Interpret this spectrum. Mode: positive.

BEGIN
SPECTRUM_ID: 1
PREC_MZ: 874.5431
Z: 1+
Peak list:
81.0701 <0.06> <C6H9+> / 83.0859 <0.04> / 86.0968 <0.05> / 90.9773 <0.03> / 93.0701 <0.04>
95.0859 <0.08> <C7H11+> / 104.1072 <0.03> / 117.0700 <0.03> / 119.0851 <0.07> <C9H11+> / 131.0855 <0.04>
146.9810 <0.09> / 184.0727 <0.10> <C5H15NO4P+> / 212.8981 <0.03> / 214.9474 <0.05> / 214.9672 <0.06>
239.2361 <0.05> <C16H31O+> / 313.2725 <0.45> / 336.0638 <0.04> / 367.2821 <0.03> / 575.5002 <0.12>
577.5122 <0.05> / 597.4869 <1.00> / 601.5220 <0.05> / 691.4783 <0.13> <C40H67O9+> / 766.7727 <0.04>
794.7419 <0.04> / 815.5047 <0.06> <C43H76O12P+> / 855.5361 <0.04>
END
Tentatively the lipid PI 36:5 (C45H77O13P, [M+NH4]+). Confidence 0.52. Retention time: 440 s. CE 25.

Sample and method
Species: Homo sapiens
Acquired on: ABI Sciex 6600 TripleTOF
Study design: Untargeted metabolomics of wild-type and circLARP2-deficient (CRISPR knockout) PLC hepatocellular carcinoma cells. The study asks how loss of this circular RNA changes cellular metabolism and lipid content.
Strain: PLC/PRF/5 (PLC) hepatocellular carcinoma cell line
Genotype: wild type
Material: Cultured cells
Run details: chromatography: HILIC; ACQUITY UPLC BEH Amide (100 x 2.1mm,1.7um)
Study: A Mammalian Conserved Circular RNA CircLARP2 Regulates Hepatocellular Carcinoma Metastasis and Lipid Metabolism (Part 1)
